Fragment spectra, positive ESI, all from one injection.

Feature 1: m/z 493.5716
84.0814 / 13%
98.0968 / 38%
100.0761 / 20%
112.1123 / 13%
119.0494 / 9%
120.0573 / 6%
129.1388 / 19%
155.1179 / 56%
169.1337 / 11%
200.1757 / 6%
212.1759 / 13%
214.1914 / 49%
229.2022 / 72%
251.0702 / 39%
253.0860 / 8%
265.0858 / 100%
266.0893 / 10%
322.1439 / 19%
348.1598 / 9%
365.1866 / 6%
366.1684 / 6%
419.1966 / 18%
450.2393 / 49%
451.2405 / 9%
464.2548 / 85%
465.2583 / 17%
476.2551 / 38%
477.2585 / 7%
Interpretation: Small ions: 129.1388 C7H17N2+, 112.1123 C7H14N+, 100.0761 C5H10NO+, 98.0968 C6H12N+, 84.0814 C5H10N+. RT 9.1 min.

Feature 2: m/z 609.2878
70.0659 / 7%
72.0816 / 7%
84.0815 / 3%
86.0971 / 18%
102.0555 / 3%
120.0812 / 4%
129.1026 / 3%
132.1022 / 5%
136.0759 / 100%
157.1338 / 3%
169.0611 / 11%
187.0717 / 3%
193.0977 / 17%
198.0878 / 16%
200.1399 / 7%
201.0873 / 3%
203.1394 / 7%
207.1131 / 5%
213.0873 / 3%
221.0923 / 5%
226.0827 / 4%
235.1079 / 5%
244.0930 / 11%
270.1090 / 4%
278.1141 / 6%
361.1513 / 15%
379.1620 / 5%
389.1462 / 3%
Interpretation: C27H41N6O10+; most likely C27H40N6O10 as [M+H]+. No structure assigned. Class: Polypeptides. RT 9.1 min.
Peak formulas, by exact mass: 70.0659 C4H8N+; 72.0816 C4H10N+; 86.0971 C5H12N+; 120.0812 C8H10N+; 132.1022 C6H14NO2+; 136.0759 C8H10NO+; 169.0611 C7H9N2O3+; 193.0977 C10H13N2O2+; 198.0878 C8H12N3O3+; 200.1399 C9H18N3O2+; 203.1394 C9H19N2O3+; 207.1131 C11H15N2O2+; 221.0923 C11H13N2O3+; 235.1079 C12H15N2O3+; 244.0930 C9H14N3O5+; 270.1090 C11H16N3O5+; 278.1141 C13H16N3O4+

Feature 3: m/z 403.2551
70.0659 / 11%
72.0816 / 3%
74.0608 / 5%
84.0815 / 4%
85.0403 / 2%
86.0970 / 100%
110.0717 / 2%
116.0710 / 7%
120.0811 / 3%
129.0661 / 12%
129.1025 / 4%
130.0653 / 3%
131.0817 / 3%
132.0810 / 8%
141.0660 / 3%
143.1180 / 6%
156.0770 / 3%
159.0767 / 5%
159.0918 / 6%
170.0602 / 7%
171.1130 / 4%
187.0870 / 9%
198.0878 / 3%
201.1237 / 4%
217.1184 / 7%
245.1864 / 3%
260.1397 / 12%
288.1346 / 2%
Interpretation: Tentative composition C18H35N4O6+. A better scan would help confirm this. RT 9.1 min.
Peak formulas, by exact mass: 70.0659 C4H8N+; 74.0608 C3H8NO+; 86.0970 C5H12N+; 116.0710 C5H10NO2+; 129.0661 C5H9N2O2+; 129.1025 C6H13N2O+; 132.0810 C9H10N+; 143.1180 C7H15N2O+; 159.0767 C6H11N2O3+; 159.0918 C10H11N2+; 170.0602 C11H8NO+; 171.1130 C8H15N2O2+; 187.0870 C11H11N2O+; 201.1237 C9H17N2O3+; 217.1184 C9H17N2O4+

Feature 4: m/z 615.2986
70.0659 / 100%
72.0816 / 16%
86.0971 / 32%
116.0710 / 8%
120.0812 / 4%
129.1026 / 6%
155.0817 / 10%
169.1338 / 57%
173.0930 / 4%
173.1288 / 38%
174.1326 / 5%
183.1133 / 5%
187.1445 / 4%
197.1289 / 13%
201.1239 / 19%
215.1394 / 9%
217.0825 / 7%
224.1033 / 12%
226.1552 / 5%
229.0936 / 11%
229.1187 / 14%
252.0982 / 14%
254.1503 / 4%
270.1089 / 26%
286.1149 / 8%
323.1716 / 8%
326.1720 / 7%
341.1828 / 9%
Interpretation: Small ions: 116.0710 C5H10NO2+, 86.0971 C5H12N+, 72.0816 C4H10N+, 70.0659 C4H8N+. Commonly read as 86.0971 (leucine or isoleucine immonium), 70.0659 (proline immonium), though other structures fit. RT 9.1 min.

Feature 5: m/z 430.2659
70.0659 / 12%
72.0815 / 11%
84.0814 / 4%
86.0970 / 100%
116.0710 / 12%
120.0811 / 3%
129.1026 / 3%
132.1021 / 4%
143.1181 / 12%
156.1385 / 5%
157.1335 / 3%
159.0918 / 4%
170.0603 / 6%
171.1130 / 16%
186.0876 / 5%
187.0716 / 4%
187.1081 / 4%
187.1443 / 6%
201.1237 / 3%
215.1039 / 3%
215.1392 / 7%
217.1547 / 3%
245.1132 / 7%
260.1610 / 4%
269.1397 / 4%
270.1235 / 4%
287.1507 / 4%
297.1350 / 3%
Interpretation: Tentative composition C19H36N5O6+. RT 9.1 min.
Peak formulas, by exact mass: 70.0659 C4H8N+; 72.0815 C4H10N+; 86.0970 C5H12N+; 116.0710 C5H10NO2+; 143.1181 C7H15N2O+; 156.1385 C9H18NO+; 159.0918 C10H11N2+; 170.0603 C11H8NO+; 171.1130 C8H15N2O2+; 186.0876 C7H12N3O3+; 187.1081 C8H15N2O3+; 187.1443 C9H19N2O2+; 215.1392 C10H19N2O3+; 269.1397 C14H21O5+

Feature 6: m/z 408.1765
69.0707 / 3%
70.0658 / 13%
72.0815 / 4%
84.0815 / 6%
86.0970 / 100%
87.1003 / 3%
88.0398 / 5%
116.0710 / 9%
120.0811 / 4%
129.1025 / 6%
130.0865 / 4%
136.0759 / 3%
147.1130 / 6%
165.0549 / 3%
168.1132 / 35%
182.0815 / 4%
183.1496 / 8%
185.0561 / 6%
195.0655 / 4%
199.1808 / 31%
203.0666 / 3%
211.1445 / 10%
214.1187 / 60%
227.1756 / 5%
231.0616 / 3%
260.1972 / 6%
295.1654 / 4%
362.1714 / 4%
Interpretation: C19H26N3O7+; most likely C19H25N3O7 as [M+H]+. No structure assigned. A better scan would help confirm this. RT 9.1 min.
Candidates for C19H25N3O7 [M+H]+, with the chance of each: NC(CCC(=O)NC(Cc1ccc(O)cc1)C(=O)N1CCCC1C(=O)O)C(=O)O (in silico) 0.09; Tyr-Glu-Pro, NC(Cc1ccc(O)cc1)C(=O)NC(CCC(=O)O)C(=O)N1CCCC1C(=O)O 0.03; other 0.88
Peak formulas, by exact mass: 70.0658 C4H8N+; 84.0815 C5H10N+; 86.0970 C5H12N+; 88.0398 C3H6NO2+; 116.0710 C5H10NO2+; 129.1025 C6H13N2O+; 147.1130 C6H15N2O2+; 168.1132 C8H14N3O+; 183.1496 C10H19N2O+; 185.0561 C7H9N2O4+; 195.0655 C10H11O4+; 211.1445 C11H19N2O2+; 214.1187 C9H16N3O3+

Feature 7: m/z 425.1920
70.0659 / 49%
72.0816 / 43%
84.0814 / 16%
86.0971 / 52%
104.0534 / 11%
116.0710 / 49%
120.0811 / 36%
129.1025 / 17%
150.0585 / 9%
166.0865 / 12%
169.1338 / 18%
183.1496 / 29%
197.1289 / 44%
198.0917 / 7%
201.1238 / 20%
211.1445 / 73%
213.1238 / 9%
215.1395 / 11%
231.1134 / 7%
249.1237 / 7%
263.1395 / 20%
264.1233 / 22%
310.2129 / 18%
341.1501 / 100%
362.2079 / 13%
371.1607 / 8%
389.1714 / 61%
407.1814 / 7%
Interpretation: C20H29N2O8+; most likely C20H28N2O8 as [M+H]+. No structure assigned. Class: Carboxylic acids and derivatives. RT 9.1 min.
Candidates for C20H28N2O8 [M+H]+, with the chance of each: O=C(CNC(Cc1ccccc1)C(=O)N1CCCC1C(=O)O)C(O)C(O)C(O)CO (in silico) 0.12; O=C(O)C1CCCN1C(=O)C(Cc1ccccc1)NCC1(O)OC(CO)C(O)C1O (in silico) 0.04; other 0.84
Peak formulas, by exact mass: 70.0659 C4H8N+; 72.0816 C4H10N+; 84.0814 C5H10N+; 86.0971 C5H12N+; 116.0710 C5H10NO2+; 120.0811 C8H10N+; 129.1025 C6H13N2O+; 166.0865 C9H12NO2+; 169.1338 C9H17N2O+; 183.1496 C10H19N2O+; 197.1289 C10H17N2O2+; 198.0917 C13H12NO+; 201.1238 C9H17N2O3+; 211.1445 C11H19N2O2+; 213.1238 C10H17N2O3+; 215.1395 C10H19N2O3+; 231.1134 C13H15N2O2+; 249.1237 C13H17N2O3+; 263.1395 C14H19N2O3+; 264.1233 C14H18NO4+; 341.1501 C19H21N2O4+ (CH8O4 lost); 371.1607 C20H23N2O5+ (3 H2O lost); 389.1714 C20H25N2O6+ (2 H2O lost); 407.1814 C20H27N2O7+ (H2O lost)

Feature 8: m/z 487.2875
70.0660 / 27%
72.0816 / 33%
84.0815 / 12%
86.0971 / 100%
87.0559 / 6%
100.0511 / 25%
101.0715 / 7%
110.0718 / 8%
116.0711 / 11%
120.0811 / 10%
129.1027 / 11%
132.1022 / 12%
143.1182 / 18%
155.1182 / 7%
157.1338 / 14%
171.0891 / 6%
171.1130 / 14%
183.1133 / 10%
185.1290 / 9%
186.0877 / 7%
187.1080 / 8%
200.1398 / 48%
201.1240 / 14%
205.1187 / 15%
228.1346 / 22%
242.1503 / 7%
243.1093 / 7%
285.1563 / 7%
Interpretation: Formula candidates: C21H39N6O7+, score 0.09. Small ions: 120.0811 C8H10N+, 116.0711 C5H10NO2+, 110.0718 C5H8N3+, 101.0715 C4H9N2O+, 87.0559 C3H7N2O+, 86.0971 C5H12N+, 84.0815 C5H10N+, 72.0816 C4H10N+, 70.0660 C4H8N+. Commonly read as 86.0971 (leucine or isoleucine immonium), 70.0660 (proline immonium), though other structures fit. RT 9.1 min.

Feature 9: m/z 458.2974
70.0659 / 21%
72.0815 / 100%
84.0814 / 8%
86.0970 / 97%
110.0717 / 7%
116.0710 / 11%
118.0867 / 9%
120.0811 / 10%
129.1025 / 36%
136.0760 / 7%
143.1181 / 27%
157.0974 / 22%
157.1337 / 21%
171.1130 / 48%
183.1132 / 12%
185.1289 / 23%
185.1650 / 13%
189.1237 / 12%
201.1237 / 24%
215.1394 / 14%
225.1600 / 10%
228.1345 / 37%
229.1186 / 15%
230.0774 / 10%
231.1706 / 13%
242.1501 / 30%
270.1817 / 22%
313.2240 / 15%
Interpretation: C21H40N5O6+; most likely C21H39N5O6 as [M+H]+. No structure assigned. RT 9.1 min.
Peak formulas, by exact mass: 70.0659 C4H8N+; 72.0815 C4H10N+; 84.0814 C5H10N+; 86.0970 C5H12N+; 110.0717 C5H8N3+; 116.0710 C5H10NO2+; 118.0867 C5H12NO2+; 120.0811 C8H10N+; 129.1025 C6H13N2O+; 136.0760 C8H10NO+; 143.1181 C7H15N2O+; 157.0974 C7H13N2O2+; 157.1337 C8H17N2O+; 171.1130 C8H15N2O2+; 183.1132 C9H15N2O2+; 185.1289 C9H17N2O2+; 185.1650 C10H21N2O+; 189.1237 C8H17N2O3+; 201.1237 C9H17N2O3+; 215.1394 C10H19N2O3+; 225.1600 C12H21N2O2+; 228.1345 C10H18N3O3+; 229.1186 C10H17N2O4+; 230.0774 C8H12N3O5+; 231.1706 C11H23N2O3+; 242.1501 C11H20N3O3+; 270.1817 C13H24N3O3+; 313.2240 C15H29N4O3+

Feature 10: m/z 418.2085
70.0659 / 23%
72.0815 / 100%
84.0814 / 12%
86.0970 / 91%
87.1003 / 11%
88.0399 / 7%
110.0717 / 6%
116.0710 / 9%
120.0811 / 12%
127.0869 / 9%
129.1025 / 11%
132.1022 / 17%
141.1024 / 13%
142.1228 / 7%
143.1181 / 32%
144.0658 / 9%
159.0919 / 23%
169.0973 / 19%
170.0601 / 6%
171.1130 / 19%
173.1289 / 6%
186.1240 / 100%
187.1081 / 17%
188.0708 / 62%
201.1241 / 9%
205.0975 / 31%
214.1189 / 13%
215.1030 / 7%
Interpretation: Tentatively CC(C)C(NC(=O)C(N)CC(N)=O)C(=O)NC(Cc1c[nH]c2ccccc12)C(=O)O or a related isomer (C20H27N5O5, [M+H]+). Class: Polypeptides. RT 9.1 min.
Candidates for C20H27N5O5 [M+H]+, with the chance of each: CC(C)C(NC(=O)C(N)CC(N)=O)C(=O)NC(Cc1c[nH]c2ccccc12)C(=O)O 0.48; other 0.52
Peak formulas, by exact mass: 70.0659 C4H8N+; 72.0815 C4H10N+; 84.0814 C5H10N+; 86.0970 C5H12N+; 88.0399 C3H6NO2+; 110.0717 C5H8N3+; 116.0710 C5H10NO2+; 120.0811 C8H10N+; 127.0869 C6H11N2O+; 129.1025 C6H13N2O+; 132.1022 C6H14NO2+; 141.1024 C7H13N2O+; 142.1228 C8H16NO+; 143.1181 C7H15N2O+; 144.0658 C6H10NO3+; 159.0919 C10H11N2+; 169.0973 C8H13N2O2+; 170.0601 C11H8NO+; 171.1130 C8H15N2O2+; 173.1289 C8H17N2O2+; 186.1240 C8H16N3O2+; 187.1081 C8H15N2O3+; 188.0708 C11H10NO2+; 201.1241 C9H17N2O3+; 205.0975 C11H13N2O2+; 214.1189 C9H16N3O3+; 215.1030 C9H15N2O4+

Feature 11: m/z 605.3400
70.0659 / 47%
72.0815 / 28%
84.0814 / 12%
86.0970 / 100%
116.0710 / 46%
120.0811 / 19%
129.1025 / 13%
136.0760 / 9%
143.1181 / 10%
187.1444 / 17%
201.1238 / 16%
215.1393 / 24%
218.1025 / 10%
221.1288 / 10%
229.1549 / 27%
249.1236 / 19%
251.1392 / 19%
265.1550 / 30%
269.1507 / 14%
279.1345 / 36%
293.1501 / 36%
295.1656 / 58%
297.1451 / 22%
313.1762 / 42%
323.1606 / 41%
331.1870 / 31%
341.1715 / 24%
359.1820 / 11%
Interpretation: C27H49N4O11+; most likely C27H48N4O11 as [M+H]+. No structure assigned. Class: Carboxylic acids and derivatives. RT 9.1 min.
Peak formulas, by exact mass: 70.0659 C4H8N+; 72.0815 C4H10N+; 84.0814 C5H10N+; 86.0970 C5H12N+; 116.0710 C5H10NO2+; 120.0811 C8H10N+; 129.1025 C6H13N2O+; 136.0760 C8H10NO+; 143.1181 C7H15N2O+; 187.1444 C9H19N2O2+; 201.1238 C9H17N2O3+; 215.1393 C10H19N2O3+; 218.1025 C9H16NO5+; 221.1288 C12H17N2O2+; 229.1549 C11H21N2O3+; 249.1236 C13H17N2O3+; 251.1392 C13H19N2O3+; 265.1550 C14H21N2O3+; 269.1507 C13H21N2O4+; 279.1345 C14H19N2O4+; 293.1501 C15H21N2O4+; 295.1656 C15H23N2O4+; 297.1451 C14H21N2O5+; 313.1762 C15H25N2O5+; 323.1606 C16H23N2O5+; 331.1870 C15H27N2O6+; 341.1715 C16H25N2O6+; 359.1820 C16H27N2O7+

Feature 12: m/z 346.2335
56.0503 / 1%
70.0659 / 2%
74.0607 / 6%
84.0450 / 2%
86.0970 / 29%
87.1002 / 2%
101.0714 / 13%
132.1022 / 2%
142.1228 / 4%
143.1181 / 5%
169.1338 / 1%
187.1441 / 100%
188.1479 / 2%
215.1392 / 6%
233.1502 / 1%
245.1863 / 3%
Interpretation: Tentatively Thr-Ile-Leu, CCC(C)C(NC(=O)C(N)C(C)O)C(=O)NC(CC(C)C)C(=O)O or a related isomer (C16H31N3O5, [M+H]+). Class: Polypeptides. RT 9.1 min.
Candidates for C16H31N3O5 [M+H]+, with the chance of each: Thr-Ile-Leu, CCC(C)C(NC(=O)C(N)C(C)O)C(=O)NC(CC(C)C)C(=O)O 0.07; Thr-Ile-Ile, CCC(C)C(NC(=O)C(NC(=O)C(N)C(C)O)C(C)CC)C(=O)O 0.05; Thr-Leu-Leu, CC(C)CC(NC(=O)C(CC(C)C)NC(=O)C(N)C(C)O)C(=O)O 0.05; Thr-Leu-Ile, CCC(C)C(NC(=O)C(CC(C)C)NC(=O)C(N)C(C)O)C(=O)O 0.04; other 0.79
Peak formulas, by exact mass: 74.0607 C3H8NO+; 86.0970 C5H12N+; 101.0714 C4H9N2O+; 143.1181 C7H15N2O+; 187.1441 C9H19N2O2+; 215.1392 C10H19N2O3+

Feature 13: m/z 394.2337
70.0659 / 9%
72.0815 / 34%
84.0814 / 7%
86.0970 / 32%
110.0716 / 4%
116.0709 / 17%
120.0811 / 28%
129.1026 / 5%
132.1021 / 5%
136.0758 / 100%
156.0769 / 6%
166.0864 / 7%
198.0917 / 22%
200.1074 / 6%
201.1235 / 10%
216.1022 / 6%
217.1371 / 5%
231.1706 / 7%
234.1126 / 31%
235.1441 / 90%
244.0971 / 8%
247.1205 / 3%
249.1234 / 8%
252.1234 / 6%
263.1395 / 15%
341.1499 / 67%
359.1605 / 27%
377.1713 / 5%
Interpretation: C20H32N3O5+; most likely C20H31N3O5 as [M+H]+. No structure assigned. RT 9.1 min.
Candidates for C20H31N3O5 [M+H]+, with the chance of each: Tyr-Val-Leu, CC(C)CC(NC(=O)C(NC(=O)C(N)Cc1ccc(O)cc1)C(C)C)C(=O)O 0.07; Val-Tyr-Ile, CCC(C)C(NC(=O)C(Cc1ccc(O)cc1)NC(=O)C(N)C(C)C)C(=O)O 0.03; other 0.90
Peak formulas, by exact mass: 70.0659 C4H8N+; 72.0815 C4H10N+; 84.0814 C5H10N+; 86.0970 C5H12N+; 116.0709 C5H10NO2+; 120.0811 C8H10N+; 129.1026 C6H13N2O+; 132.1021 C6H14NO2+; 136.0758 C8H10NO+; 156.0769 C6H10N3O2+; 166.0864 C9H12NO2+; 198.0917 C13H12NO+; 200.1074 C13H14NO+; 201.1235 C9H17N2O3+; 216.1022 C13H14NO2+; 231.1706 C11H23N2O3+; 234.1126 C13H16NO3+; 235.1441 C13H19N2O2+; 249.1234 C13H17N2O3+; 252.1234 C13H18NO4+; 263.1395 C14H19N2O3+

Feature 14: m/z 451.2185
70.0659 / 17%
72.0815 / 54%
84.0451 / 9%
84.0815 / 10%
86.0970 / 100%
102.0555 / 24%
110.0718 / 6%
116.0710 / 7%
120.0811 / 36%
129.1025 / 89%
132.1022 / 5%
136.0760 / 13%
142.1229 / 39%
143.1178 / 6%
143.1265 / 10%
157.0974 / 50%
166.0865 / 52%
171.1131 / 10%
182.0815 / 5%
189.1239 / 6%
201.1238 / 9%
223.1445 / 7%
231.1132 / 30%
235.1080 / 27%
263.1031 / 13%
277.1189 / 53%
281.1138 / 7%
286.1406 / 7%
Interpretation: C21H31N4O7+; most likely C21H30N4O7 as [M+H]+. No structure assigned. Class: Polypeptides. A better scan would help confirm this. RT 9.1 min.
Candidates for C21H30N4O7 [M+H]+, with the chance of each: CCC(C)C(NC(=O)C(CC(=O)O)NC(=O)CNC(=O)C(N)Cc1ccccc1)C(=O)O (in silico) 0.09; CC(C)CC(NC(=O)C(CC(=O)O)NC(=O)CNC(=O)C(N)Cc1ccccc1)C(=O)O (in silico) 0.03; other 0.88
Peak formulas, by exact mass: 70.0659 C4H8N+; 72.0815 C4H10N+; 84.0451 C4H6NO+; 84.0815 C5H10N+; 86.0970 C5H12N+; 102.0555 C4H8NO2+; 110.0718 C5H8N3+; 116.0710 C5H10NO2+; 120.0811 C8H10N+; 129.1025 C6H13N2O+; 132.1022 C6H14NO2+; 136.0760 C8H10NO+; 142.1229 C8H16NO+; 143.1178 C7H15N2O+; 157.0974 C7H13N2O2+; 166.0865 C9H12NO2+; 171.1131 C8H15N2O2+; 182.0815 C9H12NO3+; 189.1239 C8H17N2O3+; 201.1238 C9H17N2O3+; 223.1445 C12H19N2O2+; 231.1132 C13H15N2O2+; 235.1080 C12H15N2O3+; 263.1031 C13H15N2O4+; 277.1189 C14H17N2O4+; 281.1138 C13H17N2O5+; 286.1406 C12H20N3O5+

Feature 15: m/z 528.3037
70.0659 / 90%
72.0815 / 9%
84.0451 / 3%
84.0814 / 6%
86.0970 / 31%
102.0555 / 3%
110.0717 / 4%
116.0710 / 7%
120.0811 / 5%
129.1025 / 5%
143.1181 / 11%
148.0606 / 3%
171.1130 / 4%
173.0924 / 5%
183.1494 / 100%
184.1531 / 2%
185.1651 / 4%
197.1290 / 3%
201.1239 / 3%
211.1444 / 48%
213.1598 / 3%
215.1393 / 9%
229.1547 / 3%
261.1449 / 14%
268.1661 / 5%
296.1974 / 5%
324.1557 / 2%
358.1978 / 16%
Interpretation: Tentative composition C24H42N5O8+. RT 9.2 min.
Peak formulas, by exact mass: 70.0659 C4H8N+; 72.0815 C4H10N+; 84.0814 C5H10N+; 86.0970 C5H12N+; 116.0710 C5H10NO2+; 120.0811 C8H10N+; 129.1025 C6H13N2O+; 143.1181 C7H15N2O+; 171.1130 C8H15N2O2+; 173.0924 C7H13N2O3+; 183.1494 C10H19N2O+; 211.1444 C11H19N2O2+; 215.1393 C10H19N2O3+; 261.1449 C11H21N2O5+; 268.1661 C13H22N3O3+; 296.1974 C15H26N3O3+; 358.1978 C16H28N3O6+

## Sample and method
Organism: Mus musculus
MS platform: Q-Exactive
Study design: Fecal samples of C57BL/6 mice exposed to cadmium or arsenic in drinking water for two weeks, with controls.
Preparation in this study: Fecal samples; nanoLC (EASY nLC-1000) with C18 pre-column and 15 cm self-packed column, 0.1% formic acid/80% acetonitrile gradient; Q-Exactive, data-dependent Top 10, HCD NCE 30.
Time: 2 weeks exposure
Method: nanoLC Q-Exactive positive DDA
Medium: drinking water
Material: feces
Strain: C57BL/6
Project: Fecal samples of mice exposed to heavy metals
